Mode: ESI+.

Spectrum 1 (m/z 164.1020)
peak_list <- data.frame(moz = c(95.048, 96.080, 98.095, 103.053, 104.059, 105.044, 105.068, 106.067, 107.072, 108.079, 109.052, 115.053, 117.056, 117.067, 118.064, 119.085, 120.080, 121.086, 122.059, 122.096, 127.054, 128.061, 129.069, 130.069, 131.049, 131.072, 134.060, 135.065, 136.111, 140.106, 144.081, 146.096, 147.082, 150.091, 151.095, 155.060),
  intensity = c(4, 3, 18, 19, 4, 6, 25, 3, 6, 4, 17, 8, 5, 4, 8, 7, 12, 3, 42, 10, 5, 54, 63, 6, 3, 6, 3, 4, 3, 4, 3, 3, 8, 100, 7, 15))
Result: Low-mass fragments fit 98.095 C6H12N+. It comes off at 98 s.

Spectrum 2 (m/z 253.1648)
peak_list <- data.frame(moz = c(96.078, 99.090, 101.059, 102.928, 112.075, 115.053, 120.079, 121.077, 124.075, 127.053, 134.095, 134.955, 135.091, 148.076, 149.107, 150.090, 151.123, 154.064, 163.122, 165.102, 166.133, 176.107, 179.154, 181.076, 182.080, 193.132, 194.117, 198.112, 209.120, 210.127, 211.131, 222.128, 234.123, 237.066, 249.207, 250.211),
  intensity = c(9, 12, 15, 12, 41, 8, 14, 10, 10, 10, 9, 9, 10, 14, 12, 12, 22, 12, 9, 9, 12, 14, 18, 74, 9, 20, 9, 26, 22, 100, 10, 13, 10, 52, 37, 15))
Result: Best ion formula, uncertain: C12H21N4O2+. This ion alone may not settle the call. Some main peaks are unassigned, so the spectrum may be mixed. It comes off at 114 s.

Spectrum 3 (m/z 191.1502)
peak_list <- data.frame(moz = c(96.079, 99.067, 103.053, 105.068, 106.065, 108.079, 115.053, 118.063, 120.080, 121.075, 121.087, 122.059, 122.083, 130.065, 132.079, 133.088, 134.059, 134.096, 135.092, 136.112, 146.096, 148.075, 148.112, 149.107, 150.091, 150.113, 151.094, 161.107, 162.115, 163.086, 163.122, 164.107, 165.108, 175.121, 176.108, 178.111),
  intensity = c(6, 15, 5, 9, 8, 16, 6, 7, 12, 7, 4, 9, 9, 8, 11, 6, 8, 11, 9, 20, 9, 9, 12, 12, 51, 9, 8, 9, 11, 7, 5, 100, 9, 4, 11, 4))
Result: Unassigned. It comes off at 140 s.

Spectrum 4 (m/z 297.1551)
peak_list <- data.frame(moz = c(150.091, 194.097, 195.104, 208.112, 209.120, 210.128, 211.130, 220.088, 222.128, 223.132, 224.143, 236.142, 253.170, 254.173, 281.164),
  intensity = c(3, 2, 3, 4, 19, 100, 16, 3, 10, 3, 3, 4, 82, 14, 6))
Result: Tentative formulas, best first: C18H21N2O2+ 0.17. It comes off at 116 s.

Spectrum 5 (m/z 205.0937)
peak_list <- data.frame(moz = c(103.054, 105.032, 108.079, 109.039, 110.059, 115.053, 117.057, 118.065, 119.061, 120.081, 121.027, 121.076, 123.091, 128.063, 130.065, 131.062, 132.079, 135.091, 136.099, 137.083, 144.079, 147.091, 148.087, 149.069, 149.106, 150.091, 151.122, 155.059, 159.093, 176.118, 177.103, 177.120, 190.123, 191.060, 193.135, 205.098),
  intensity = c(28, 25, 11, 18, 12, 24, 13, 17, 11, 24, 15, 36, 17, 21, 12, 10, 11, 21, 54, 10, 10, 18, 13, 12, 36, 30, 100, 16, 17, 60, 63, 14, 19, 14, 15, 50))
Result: The ion is C11H13N2O2+. A better scan would help confirm this. It comes off at 117 s.
Assigned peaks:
205.098 C11H13N2O2+ (precursor)
177.103 C10H13N2O+
159.093 C10H11N2+
155.059 C10H7N2+
150.091 C9H12NO+
149.106 C9H13N2+
149.069 C8H9N2O+
147.091 C9H11N2+
135.091 C8H11N2+
132.079 C9H10N+
130.065 C9H8N+
123.091 C7H11N2+
121.076 C7H9N2+
121.027 C7H5O2+
120.081 C8H10N+
119.061 C7H7N2+
118.065 C8H8N+
115.053 C9H7+
110.059 C6H8NO+
109.039 C5H5N2O+
108.079 C7H10N+
105.032 C7H5O+
103.054 C8H7+

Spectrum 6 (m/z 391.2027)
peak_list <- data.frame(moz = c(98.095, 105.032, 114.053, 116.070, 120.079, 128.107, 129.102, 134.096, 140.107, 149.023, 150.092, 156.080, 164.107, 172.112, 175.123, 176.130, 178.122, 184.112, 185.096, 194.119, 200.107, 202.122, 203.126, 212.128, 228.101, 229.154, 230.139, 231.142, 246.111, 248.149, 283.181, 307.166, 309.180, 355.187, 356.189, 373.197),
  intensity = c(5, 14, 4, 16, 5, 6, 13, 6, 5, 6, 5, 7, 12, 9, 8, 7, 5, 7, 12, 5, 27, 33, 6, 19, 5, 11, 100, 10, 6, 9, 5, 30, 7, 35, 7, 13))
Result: Likely formula C17H30N2O8 ([M+H]+, ion C17H31N2O8+). It comes off at 117 s.
Ranked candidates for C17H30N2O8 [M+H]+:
0.17 CC(C)CC(NCC(=O)C(O)C(O)C(O)CO)C(=O)N1CCCC1C(=O)O (in silico)
0.03 CCC(C)C(NCC(=O)C(O)C(O)C(O)CO)C(=O)N1CCCC1C(=O)O (in silico)
0.80 other
Assigned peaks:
373.197 C17H29N2O7+
355.187 C17H27N2O6+
309.180 C16H25N2O4+
307.166 C16H23N2O4+
248.149 C11H22NO5+
246.111 C14H16NO3+
230.139 C11H20NO4+
229.154 C11H21N2O3+
228.101 C14H14NO2+
212.128 C11H18NO3+
202.122 C13H16NO+
200.107 C13H14NO+
185.096 C13H13O+
184.112 C13H14N+
178.122 C11H16NO+
175.123 C11H15N2+
172.112 C12H14N+
164.107 C10H14NO+
156.080 C11H10N+
150.092 C9H12NO+
149.023 C8H5O3+
140.107 C8H14NO+
134.096 C9H12N+
129.102 C6H13N2O+
128.107 C7H14NO+
120.079 C8H10N+
116.070 C5H10NO2+
114.053 C5H8NO2+
105.032 C7H5O+
98.095 C6H12N+

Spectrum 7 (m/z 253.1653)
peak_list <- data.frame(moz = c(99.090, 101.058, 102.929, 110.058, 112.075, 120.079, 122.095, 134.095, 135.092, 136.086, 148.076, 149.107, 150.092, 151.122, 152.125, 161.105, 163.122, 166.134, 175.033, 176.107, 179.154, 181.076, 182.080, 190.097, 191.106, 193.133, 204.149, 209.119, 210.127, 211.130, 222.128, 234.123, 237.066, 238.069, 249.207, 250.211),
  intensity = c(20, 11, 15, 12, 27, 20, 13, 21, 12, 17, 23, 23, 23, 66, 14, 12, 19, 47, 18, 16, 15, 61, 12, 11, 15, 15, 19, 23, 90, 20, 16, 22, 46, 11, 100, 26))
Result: Low-mass fragments fit 99.090 C5H11N2+. It comes off at 110 s.

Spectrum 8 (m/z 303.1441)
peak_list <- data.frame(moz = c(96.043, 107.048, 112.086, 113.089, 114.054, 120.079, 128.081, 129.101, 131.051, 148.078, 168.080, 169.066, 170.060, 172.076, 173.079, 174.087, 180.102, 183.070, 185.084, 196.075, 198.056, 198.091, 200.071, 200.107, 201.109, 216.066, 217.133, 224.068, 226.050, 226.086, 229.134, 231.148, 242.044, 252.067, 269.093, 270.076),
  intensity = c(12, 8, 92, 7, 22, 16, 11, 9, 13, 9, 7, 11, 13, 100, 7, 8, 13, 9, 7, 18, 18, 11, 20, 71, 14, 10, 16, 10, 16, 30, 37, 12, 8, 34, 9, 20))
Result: Likely calcium adduct ion: CaC13H27O5+. It comes off at 120 s.

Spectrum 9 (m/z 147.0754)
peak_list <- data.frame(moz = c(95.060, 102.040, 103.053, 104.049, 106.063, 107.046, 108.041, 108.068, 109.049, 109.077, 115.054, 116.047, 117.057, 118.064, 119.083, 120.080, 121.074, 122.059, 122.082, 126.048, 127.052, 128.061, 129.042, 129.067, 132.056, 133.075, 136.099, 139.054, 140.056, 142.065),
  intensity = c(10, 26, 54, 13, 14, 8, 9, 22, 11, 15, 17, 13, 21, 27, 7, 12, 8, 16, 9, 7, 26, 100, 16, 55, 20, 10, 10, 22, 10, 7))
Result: Best ion formula, uncertain: C5H11N2O3+. A better scan would help confirm this. Some main peaks are unassigned, so the spectrum may be mixed. It comes off at 100 s.

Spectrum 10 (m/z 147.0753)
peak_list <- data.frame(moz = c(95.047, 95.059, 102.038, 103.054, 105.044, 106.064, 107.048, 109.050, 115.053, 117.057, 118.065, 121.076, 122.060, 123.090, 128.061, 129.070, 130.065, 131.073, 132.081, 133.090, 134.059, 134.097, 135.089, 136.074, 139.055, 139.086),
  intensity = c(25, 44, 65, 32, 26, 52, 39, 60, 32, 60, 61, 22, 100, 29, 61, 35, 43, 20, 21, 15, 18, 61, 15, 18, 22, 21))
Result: Best ion formula, uncertain: C5H11N2O3+. A better scan would help confirm this. Some main peaks are unassigned, so the spectrum may be mixed. It comes off at 110 s.

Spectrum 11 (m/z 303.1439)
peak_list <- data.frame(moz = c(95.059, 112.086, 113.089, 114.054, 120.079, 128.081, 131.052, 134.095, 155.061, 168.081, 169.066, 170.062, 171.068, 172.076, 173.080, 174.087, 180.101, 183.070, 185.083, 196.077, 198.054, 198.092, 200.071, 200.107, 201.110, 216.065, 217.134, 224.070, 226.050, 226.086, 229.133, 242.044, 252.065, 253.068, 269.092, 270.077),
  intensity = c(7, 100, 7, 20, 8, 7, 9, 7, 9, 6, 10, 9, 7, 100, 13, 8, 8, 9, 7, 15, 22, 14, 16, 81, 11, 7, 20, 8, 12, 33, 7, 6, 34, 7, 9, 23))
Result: Likely calcium adduct ion: CaC13H27O5+. It comes off at 124 s.

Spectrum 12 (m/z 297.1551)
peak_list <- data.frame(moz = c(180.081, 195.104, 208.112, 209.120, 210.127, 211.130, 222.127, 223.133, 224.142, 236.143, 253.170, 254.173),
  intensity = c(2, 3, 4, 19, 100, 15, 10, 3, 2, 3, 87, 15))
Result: Tentative formulas, best first: C18H21N2O2+ 0.14. It comes off at 124 s.

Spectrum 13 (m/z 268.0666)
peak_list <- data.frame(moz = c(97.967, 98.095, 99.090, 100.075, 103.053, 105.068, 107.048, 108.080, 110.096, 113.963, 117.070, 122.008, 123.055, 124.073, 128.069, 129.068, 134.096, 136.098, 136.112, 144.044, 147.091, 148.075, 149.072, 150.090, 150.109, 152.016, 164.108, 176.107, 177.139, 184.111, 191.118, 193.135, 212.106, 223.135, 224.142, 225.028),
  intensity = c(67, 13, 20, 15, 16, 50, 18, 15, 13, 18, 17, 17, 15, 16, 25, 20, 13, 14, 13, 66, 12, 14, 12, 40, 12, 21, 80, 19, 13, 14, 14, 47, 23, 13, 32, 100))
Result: Losses from the precursor: C6H10O4 to 122.008. Low-mass fragments fit 99.090 C5H11N2+. It comes off at 136 s.

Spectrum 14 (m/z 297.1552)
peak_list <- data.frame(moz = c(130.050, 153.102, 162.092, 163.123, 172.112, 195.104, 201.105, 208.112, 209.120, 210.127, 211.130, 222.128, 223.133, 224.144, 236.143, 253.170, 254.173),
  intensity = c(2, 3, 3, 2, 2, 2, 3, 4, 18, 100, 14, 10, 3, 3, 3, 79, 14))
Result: Tentative formulas, best first: C18H21N2O2+ 0.13. It comes off at 111 s.

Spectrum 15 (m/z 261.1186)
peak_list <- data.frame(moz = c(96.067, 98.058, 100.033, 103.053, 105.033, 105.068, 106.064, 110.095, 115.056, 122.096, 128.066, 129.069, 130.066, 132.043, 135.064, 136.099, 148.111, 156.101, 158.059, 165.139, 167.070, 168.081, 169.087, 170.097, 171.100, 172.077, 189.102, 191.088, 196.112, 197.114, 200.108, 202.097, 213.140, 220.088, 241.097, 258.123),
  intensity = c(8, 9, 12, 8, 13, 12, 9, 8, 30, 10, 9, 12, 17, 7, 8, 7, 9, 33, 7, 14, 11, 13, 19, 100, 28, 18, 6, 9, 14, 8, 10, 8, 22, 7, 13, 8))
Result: [M+H]+ of C14H16N2O3; a weak lead is cyclo(tyrosyl-prolyl), O=C1NC(Cc2ccc(O)cc2)C(=O)N2CCCC12 or something close to it. A better scan would help confirm this. It comes off at 139 s.
Ranked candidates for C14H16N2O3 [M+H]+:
0.64 cyclo(tyrosyl-prolyl), O=C1NC(Cc2ccc(O)cc2)C(=O)N2CCCC12
0.36 other
Assigned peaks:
200.108 C13H14NO+
189.102 C11H13N2O+
172.077 C11H10NO+
170.097 C12H12N+
168.081 C12H10N+
167.070 C9H11O3+
158.059 C10H8NO+
156.101 C8H14NO2+
148.111 C10H14N+
132.043 C8H6NO+
130.066 C9H8N+
122.096 C8H12N+
110.095 C7H12N+
106.064 C7H8N+
105.068 C8H9+
105.033 C7H5O+
103.053 C8H7+
98.058 C5H8NO+

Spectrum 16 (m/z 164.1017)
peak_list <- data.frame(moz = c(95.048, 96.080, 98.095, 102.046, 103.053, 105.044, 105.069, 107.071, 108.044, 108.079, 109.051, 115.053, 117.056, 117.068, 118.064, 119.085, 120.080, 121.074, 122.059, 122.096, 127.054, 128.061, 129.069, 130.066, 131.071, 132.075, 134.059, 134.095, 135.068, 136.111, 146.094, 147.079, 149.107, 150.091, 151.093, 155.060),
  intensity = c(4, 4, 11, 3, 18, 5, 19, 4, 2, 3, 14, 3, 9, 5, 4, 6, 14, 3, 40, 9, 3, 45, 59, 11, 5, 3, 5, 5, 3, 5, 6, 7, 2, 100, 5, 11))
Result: Best ion formula, uncertain: C5H14N3O3+. This ion alone may not settle the call. Some main peaks are unassigned, so the spectrum may be mixed. It comes off at 103 s.

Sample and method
Species: Photorhabdus or Xenorhabdus
Mass spectrometer: impact
Preparation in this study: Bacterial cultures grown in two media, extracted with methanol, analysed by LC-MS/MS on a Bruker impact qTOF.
Method: Bruker impact qTOF LC-MS/MS
Extract: methanol
Material: bacterial culture extract
Data set: PhotoXeno Thai screen
Accession: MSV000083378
